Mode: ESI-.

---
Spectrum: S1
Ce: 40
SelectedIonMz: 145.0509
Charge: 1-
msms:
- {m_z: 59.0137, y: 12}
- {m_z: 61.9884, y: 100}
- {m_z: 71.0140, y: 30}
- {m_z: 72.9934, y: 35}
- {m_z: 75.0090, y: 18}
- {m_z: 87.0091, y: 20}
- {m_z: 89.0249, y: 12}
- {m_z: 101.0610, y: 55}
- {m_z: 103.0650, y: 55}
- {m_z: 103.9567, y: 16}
The ion is C6H9O4-. Estimated probability 0.98. Retention time: 347 s.
Peak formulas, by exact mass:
  101.0610 = C5H9O2- (CO2 lost)
  89.0249 = C3H5O3- (C3H4O lost)
  87.0091 = C3H3O3- (C3H6O lost)
  75.0090 = C2H3O3- (C4H6O lost)
  72.9934 = C2HO3- (C4H8O lost)
  71.0140 = C3H3O2- (C3H6O2 lost)
  59.0137 = C2H3O2- (C4H6O2 lost)

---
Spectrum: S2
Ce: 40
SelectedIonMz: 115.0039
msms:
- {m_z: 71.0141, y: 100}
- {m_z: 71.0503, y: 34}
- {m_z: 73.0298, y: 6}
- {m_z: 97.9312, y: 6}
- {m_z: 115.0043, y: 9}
The ion is C4H3O4-. A better scan would help confirm this. Estimated probability 0.98. The spectrum may be mixed. Retention time: 348 s.
Peak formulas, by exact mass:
  115.0043 = precursor
  71.0141 = C3H3O2- (CO2 lost)

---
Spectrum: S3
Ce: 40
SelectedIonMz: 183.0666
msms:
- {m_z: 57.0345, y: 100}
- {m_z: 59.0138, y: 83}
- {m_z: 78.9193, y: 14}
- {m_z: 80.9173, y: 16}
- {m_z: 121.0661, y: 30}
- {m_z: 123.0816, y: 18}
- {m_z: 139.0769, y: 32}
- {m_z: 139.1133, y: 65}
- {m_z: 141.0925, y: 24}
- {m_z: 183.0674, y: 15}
Ion C9H11O4-, likely [M-H]- of C9H12O4; structure open. Estimated probability 0.71. The spectrum may be mixed. Retention time: 352 s.
Peak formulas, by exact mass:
  183.0674 = precursor
  139.0769 = C8H11O2- (CO2 lost)
  121.0661 = C8H9O- (CH2O3 lost)
  59.0138 = C2H3O2-
  57.0345 = C3H5O-

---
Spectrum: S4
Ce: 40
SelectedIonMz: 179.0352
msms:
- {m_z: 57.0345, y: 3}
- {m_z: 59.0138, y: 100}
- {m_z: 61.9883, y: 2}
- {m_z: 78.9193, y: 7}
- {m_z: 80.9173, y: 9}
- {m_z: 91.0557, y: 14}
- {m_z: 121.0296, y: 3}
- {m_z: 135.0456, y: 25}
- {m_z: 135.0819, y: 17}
Small ions: 91.0557 C7H7-, 59.0138 C2H3O2-. No formula scored well. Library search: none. The spectrum may be mixed. Retention time: 354 s.

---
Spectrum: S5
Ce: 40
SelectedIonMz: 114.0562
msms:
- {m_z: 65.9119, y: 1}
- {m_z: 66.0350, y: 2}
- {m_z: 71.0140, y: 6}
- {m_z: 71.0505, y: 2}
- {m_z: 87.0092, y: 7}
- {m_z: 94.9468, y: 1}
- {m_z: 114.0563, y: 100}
Ion C5H8NO2-, likely [M-H]- of C5H9NO2; structure open. Retention time: 355 s.

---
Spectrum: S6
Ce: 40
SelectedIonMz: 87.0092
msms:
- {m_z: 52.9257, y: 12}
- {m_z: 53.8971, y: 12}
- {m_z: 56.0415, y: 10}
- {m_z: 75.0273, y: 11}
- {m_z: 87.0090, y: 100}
Best ion formula, uncertain: C3H3O3-. Retention time: 357 s.

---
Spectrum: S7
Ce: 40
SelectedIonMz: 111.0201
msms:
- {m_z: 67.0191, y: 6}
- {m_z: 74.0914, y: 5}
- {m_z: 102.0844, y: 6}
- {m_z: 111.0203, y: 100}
The ion is C4H3N2O2-. Retention time: 357 s.

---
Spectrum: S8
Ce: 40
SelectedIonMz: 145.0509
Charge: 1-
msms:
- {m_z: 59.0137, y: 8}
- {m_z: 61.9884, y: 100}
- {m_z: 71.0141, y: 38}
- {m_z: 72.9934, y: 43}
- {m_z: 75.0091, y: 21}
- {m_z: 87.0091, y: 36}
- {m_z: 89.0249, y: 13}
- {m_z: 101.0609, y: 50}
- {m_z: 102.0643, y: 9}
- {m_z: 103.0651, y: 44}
The ion is C6H9O4-. Estimated probability 0.98. Retention time: 359 s.
Peak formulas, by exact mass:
  101.0609 = C5H9O2- (CO2 lost)
  89.0249 = C3H5O3- (C3H4O lost)
  87.0091 = C3H3O3- (C3H6O lost)
  75.0091 = C2H3O3- (C4H6O lost)
  72.9934 = C2HO3- (C4H8O lost)
  71.0141 = C3H3O2- (C3H6O2 lost)
  59.0137 = C2H3O2- (C4H6O2 lost)

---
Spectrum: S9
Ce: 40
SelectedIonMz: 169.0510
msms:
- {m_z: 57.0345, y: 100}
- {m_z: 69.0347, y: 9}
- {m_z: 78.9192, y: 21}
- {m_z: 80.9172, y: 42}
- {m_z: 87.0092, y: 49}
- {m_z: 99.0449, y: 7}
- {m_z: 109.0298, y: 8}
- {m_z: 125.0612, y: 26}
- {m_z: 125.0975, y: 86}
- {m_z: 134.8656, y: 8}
Best ion formula, uncertain: C8H9O4-. Estimated probability 0.51. The spectrum may be mixed. Retention time: 364 s.
Peak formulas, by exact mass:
  125.0612 = C7H9O2- (CO2 lost)
  109.0298 = C6H5O2- (C2H4O2 lost)
  99.0449 = C5H7O2- (C3H2O2 lost)
  87.0092 = C3H3O3- (C5H6O lost)
  69.0347 = C4H5O-
  57.0345 = C3H5O-

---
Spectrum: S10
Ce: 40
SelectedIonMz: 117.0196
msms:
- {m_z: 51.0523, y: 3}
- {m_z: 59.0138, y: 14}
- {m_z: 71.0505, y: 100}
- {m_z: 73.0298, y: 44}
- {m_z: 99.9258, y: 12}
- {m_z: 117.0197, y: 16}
The ion is C4H5O4-. The spectrum may be mixed. Retention time: 367 s.

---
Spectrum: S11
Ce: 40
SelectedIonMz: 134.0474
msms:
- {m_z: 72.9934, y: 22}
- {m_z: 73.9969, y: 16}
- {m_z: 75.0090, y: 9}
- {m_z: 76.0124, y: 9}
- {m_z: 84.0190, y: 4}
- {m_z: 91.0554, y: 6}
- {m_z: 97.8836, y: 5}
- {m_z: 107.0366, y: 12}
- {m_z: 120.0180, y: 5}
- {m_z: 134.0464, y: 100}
The ion is C5H4N5-. The spectrum may be mixed. Retention time: 367 s.

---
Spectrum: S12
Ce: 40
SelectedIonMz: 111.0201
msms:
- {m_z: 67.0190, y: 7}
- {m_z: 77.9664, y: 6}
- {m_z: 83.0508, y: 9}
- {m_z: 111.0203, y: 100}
The ion is C4H3N2O2-. Retention time: 369 s.

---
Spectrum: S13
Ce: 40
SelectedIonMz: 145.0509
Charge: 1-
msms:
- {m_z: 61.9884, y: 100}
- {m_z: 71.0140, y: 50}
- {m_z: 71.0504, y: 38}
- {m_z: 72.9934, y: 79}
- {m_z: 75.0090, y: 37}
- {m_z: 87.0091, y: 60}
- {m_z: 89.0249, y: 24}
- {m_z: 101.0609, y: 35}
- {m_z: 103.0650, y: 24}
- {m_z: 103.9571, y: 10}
The ion is C6H9O4-. Estimated probability 0.98. Retention time: 370 s.
Peak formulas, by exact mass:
  101.0609 = C5H9O2- (CO2 lost)
  89.0249 = C3H5O3- (C3H4O lost)
  87.0091 = C3H3O3- (C3H6O lost)
  75.0090 = C2H3O3- (C4H6O lost)
  72.9934 = C2HO3- (C4H8O lost)
  71.0504 = C4H7O- (C2H2O3 lost)
  71.0140 = C3H3O2- (C3H6O2 lost)

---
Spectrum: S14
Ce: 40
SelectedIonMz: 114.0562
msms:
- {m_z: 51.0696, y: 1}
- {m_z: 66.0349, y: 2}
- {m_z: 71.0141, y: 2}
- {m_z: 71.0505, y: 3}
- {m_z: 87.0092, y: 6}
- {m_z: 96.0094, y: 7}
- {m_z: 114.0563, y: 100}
Ion C5H8NO2-, likely [M-H]- of C5H9NO2; structure open. Retention time: 379 s.

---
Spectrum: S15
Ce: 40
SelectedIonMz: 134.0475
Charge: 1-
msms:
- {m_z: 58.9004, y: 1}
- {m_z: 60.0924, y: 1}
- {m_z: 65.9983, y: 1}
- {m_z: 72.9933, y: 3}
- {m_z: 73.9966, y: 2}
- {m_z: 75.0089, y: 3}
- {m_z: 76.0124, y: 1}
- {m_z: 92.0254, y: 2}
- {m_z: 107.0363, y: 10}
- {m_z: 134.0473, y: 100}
The ion is C5H4N5-. Retention time: 379 s.

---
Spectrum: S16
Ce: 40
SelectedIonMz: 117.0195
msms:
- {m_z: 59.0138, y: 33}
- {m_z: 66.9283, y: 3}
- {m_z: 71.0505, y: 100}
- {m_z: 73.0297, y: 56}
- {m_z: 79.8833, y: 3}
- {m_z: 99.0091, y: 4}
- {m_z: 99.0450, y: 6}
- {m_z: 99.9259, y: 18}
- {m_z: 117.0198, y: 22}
The ion is C4H5O4-. The spectrum may be mixed. Retention time: 379 s.

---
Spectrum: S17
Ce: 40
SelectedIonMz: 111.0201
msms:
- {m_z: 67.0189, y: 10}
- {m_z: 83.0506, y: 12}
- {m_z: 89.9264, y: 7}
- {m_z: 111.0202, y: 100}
The ion is C4H3N2O2-. Retention time: 381 s.

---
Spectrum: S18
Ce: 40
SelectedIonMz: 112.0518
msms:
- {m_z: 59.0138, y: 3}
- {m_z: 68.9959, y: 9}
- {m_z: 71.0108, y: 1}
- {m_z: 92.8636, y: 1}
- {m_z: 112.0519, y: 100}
Best ion formula, uncertain: C4H6N3O-. Retention time: 388 s.

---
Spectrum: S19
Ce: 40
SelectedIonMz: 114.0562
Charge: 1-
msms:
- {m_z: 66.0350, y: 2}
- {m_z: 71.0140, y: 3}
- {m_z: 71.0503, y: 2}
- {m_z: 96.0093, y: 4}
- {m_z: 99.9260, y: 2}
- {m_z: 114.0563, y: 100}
Ion C5H8NO2-, likely [M-H]- of C5H9NO2; structure open. Estimated probability 0.71. Retention time: 391 s.
Peak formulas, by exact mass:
  114.0563 = precursor
  71.0503 = C4H7O- (HNCO lost)
  71.0140 = C3H3O2- (C2H5N lost)
  66.0350 = C4H4N- (CH4O2 lost)

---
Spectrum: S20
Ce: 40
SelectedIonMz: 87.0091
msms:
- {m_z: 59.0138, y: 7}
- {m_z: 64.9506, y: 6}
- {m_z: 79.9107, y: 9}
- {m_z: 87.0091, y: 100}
Ion C3H3O3-, likely [M-H]- of C3H4O3; structure open. Retention time: 393 s.

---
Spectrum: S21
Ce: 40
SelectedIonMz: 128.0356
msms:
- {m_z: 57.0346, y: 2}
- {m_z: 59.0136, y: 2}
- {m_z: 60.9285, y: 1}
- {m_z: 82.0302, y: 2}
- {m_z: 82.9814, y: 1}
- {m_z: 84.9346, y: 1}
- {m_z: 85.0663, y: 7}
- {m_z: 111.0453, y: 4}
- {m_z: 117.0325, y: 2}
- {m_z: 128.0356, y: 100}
The ion is C5H6NO3-. Retention time: 401 s.

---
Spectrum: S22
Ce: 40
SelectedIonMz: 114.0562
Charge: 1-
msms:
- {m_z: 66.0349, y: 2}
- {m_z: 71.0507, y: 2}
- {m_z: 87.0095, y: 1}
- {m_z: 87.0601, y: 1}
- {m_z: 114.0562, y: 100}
Ion C5H8NO2-, likely [M-H]- of C5H9NO2; structure open. Estimated probability 0.82. Retention time: 403 s.
Peak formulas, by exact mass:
  114.0562 = precursor
  71.0507 = C4H7O- (HNCO lost)
  66.0349 = C4H4N- (CH4O2 lost)

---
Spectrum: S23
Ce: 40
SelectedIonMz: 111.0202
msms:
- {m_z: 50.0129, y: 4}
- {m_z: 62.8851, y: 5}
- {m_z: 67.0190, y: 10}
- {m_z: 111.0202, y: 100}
The ion is C4H3N2O2-. Retention time: 405 s.

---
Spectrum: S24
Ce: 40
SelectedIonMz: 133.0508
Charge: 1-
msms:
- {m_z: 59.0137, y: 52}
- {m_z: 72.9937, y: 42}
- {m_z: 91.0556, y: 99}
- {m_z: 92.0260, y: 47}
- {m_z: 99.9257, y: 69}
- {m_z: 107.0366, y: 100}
Best ion formula, uncertain: C5H9O4-. A better scan would help confirm this. Much of the strong signal is not assigned to this ion. The spectrum may be mixed. Retention time: 406 s.

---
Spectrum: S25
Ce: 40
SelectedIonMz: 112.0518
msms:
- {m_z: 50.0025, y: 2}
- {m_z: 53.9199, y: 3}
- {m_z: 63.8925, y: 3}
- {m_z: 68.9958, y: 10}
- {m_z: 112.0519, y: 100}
Best ion formula, uncertain: C4H6N3O-. Retention time: 411 s.

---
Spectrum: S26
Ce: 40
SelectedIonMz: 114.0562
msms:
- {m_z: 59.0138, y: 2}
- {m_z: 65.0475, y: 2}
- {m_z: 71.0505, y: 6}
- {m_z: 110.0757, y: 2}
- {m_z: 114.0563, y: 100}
Ion C5H8NO2-, likely [M-H]- of C5H9NO2; structure open. Estimated probability 0.72. Retention time: 415 s.
Peak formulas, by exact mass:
  114.0563 = precursor
  71.0505 = C4H7O- (HNCO lost)
  59.0138 = C2H3O2- (C3H5N lost)

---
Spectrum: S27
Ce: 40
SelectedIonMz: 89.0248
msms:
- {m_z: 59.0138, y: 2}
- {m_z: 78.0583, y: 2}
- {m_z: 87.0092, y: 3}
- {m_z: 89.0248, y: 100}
Ion C3H5O3-, likely [M-H]- of C3H6O3; structure open. Retention time: 422 s.

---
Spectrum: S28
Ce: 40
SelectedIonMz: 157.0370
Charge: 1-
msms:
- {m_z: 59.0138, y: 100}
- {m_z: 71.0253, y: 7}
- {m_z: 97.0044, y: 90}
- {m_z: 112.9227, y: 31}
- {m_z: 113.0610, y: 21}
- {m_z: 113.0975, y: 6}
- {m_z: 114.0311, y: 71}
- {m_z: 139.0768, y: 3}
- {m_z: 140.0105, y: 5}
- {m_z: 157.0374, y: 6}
[M-H]- of C4H6N4O3, probably Allantoin, NC(=O)NC1N=C(O)N=C1O. Estimated probability 0.79. Retention time: 423 s.
Chance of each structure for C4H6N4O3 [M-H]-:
  Allantoin, NC(=O)NC1N=C(O)N=C1O: 0.79
  (5-hydroxy-2-oxo-1H-imidazol-3-yl)urea, NC(=O)Nn1cc(O)[nH]c1=O: 0.03
  not listed: 0.18
Peak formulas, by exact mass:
  157.0374 = precursor
  140.0105 = C4H2N3O3- (NH3 lost)
  114.0311 = C3H4N3O2- (HNCO lost)
  97.0044 = C3HN2O2- (CH4N2O lost)
  71.0253 = C2H3N2O- (C2H2N2O2 lost)
  59.0138 = C2H3O2- (C2H2N4O lost)

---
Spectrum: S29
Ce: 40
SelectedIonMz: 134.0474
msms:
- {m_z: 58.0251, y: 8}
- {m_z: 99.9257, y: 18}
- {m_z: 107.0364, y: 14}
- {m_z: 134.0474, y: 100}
The ion is C5H4N5-. Retention time: 423 s.

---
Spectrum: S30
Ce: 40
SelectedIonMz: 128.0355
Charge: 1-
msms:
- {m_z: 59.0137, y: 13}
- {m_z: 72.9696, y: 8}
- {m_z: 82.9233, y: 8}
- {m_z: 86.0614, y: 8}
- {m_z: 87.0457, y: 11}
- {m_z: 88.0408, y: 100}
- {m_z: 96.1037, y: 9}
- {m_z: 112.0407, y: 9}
Best ion formula, uncertain: C5H6NO3-. Estimated probability 0.51. Retention time: 425 s.
Peak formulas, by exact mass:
  59.0137 = C2H3O2- (C3H3NO lost)

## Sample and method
Source: Mus musculus
Acquired on: Thermo Q Exactive Plus Orbitrap
Preparation in this study: BMDMs extracted with cold 80:20 methanol/water; HILIC XBridge Amide column, pH 9 ammonium acetate/hydroxide and acetonitrile gradient; Q Exactive, positive/negative polarity switching, data-dependent MS2.
Genotype: wild type
Treatment: untreated
Material: bone marrow-derived macrophages
Sample: chromatography: HILIC; XBridge Amide (100 x 4.6mm, 3.5um)
Project: Apolipoprotein E suppresses hyperlipidemia-driven hematopoiesis & inflammation by controlling mitochondrial metabolism
Accession: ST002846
